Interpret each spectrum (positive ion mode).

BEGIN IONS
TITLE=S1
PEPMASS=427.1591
91.0538 3
105.0705 15 C8H9+
119.0850 8 C9H11+
131.0857 4
133.0626 3
133.1009 100 C10H13+
134.1046 14
146.0736 16 C10H10O+•
147.0409 3
161.0964 64 C11H13O+
162.0993 7
179.1051 3
END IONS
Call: Ion formula probably C16H23N6O8+. This scan alone may not settle the call. Confidence 0.65. RT 201 s.
Ranked candidates for C16H22N6O8 [M+H]+: CC(O)C(NC(=O)N(C)c1ncnc2c1ncn2C1OC(CO)C(O)C1O)C(=O)O (32%); none of these (68%)

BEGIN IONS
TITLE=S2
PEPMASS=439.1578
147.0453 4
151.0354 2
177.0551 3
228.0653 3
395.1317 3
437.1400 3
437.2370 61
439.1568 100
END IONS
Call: Ion formula probably C19H28NaO10+. Another ion of the same compound would help confirm this. RT 210 s.

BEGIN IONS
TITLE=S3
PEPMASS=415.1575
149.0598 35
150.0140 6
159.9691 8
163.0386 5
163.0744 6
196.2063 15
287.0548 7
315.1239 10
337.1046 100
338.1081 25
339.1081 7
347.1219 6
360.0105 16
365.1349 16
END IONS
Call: Ion formula probably C19H27O10+. This scan alone may not settle the call. Much of the strong signal is not assigned to this ion. RT 231 s.

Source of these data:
Source given for the study: food metagenome
Instrument: maXis
Extract: ethanol-water
Material: food
Method: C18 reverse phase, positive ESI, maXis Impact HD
Study: GFOP - Food - Plate1-26;28
